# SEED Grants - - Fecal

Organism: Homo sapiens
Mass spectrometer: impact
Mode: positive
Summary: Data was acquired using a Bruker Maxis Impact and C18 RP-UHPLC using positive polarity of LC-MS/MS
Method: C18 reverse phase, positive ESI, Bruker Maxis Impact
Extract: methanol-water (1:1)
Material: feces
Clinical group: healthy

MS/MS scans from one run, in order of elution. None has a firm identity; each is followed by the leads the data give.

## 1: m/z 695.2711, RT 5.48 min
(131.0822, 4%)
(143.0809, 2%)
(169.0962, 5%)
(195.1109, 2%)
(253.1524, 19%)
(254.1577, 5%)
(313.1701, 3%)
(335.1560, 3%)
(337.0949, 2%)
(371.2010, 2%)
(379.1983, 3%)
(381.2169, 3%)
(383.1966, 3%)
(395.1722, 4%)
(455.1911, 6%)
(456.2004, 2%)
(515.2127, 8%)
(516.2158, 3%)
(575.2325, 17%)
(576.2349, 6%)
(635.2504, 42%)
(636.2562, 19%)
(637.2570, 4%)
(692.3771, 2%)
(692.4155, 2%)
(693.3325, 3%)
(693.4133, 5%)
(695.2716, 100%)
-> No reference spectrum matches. No formula scored well. Losses from the precursor: C2H4O2 to 635.2504, C6H12O6 to 515.2127.

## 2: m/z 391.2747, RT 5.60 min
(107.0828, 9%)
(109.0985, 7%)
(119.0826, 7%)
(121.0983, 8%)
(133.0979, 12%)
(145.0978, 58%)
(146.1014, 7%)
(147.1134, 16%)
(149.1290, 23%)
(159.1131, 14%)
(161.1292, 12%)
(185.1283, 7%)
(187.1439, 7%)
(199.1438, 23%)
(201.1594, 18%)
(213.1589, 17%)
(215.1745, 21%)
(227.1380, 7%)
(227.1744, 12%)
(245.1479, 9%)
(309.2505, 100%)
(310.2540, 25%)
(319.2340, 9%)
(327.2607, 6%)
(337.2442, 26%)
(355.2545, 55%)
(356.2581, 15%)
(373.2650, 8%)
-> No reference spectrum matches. No formula scored well. Losses from the precursor: 2 H2O to 355.2545, 3 H2O to 337.2442.

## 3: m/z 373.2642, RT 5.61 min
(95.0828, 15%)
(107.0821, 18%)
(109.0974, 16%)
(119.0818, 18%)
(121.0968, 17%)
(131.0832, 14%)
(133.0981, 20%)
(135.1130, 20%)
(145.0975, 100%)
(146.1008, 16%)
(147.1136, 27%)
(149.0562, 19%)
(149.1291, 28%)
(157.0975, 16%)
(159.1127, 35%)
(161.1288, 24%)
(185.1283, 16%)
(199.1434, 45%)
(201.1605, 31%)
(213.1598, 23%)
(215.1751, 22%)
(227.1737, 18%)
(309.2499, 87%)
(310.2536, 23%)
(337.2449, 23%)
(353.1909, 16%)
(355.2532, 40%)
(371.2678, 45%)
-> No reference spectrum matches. No formula scored well. Losses from the precursor: H2O to 355.2532, 2 H2O to 337.2449, CH2O2 + H2O to 309.2499.

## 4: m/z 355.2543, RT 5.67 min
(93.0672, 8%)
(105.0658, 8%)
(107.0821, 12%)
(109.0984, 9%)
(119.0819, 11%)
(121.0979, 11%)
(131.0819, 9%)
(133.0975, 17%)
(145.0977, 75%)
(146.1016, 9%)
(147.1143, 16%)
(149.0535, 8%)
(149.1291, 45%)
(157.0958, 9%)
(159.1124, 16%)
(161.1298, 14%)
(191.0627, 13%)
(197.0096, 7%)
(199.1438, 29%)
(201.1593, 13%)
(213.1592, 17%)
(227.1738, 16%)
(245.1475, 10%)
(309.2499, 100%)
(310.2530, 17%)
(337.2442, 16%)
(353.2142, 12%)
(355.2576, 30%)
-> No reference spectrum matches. No formula scored well. Losses from the precursor: H2O to 337.2442, CH2O2 to 309.2499.

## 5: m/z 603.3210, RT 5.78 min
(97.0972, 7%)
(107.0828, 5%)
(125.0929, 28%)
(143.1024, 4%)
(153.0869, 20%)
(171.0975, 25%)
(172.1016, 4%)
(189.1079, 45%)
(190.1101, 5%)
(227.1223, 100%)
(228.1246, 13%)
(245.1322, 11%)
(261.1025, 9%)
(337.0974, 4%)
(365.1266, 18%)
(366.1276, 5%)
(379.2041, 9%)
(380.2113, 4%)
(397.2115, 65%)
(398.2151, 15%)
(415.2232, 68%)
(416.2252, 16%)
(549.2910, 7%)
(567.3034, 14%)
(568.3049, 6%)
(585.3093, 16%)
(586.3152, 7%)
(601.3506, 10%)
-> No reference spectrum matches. No formula scored well. Losses from the precursor: H2O to 585.3093, 2 H2O to 567.3034.

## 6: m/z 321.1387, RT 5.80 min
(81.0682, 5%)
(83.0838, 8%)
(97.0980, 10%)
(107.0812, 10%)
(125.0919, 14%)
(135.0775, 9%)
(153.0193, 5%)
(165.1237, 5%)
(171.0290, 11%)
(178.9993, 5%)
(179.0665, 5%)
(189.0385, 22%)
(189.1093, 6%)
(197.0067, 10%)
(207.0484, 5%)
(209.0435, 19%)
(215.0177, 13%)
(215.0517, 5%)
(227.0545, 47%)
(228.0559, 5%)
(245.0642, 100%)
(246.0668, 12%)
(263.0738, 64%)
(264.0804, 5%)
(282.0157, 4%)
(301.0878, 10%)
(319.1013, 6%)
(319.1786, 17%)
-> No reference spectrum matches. Candidate ion formulas, none certain: C15H21N4O2S+ (61% of fragment height). Low-mass fragments fit 83.0838 C6H11+.

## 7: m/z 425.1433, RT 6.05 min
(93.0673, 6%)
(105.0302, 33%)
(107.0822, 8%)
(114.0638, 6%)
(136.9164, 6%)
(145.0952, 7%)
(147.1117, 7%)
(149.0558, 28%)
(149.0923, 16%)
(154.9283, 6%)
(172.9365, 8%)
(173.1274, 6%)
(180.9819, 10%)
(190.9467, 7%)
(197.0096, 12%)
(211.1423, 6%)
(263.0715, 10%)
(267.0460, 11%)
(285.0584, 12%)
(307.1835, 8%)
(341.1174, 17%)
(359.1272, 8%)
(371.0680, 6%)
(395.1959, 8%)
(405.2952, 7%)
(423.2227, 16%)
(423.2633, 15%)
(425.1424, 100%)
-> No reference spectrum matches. No formula scored well. Low-mass fragments fit 147.1117 C6H15N2O2+.

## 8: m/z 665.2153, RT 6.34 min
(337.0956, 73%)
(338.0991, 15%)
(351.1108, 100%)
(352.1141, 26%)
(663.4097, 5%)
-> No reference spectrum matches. Candidate ion formulas, none certain: C42H33O8+ (88% of fragment height).
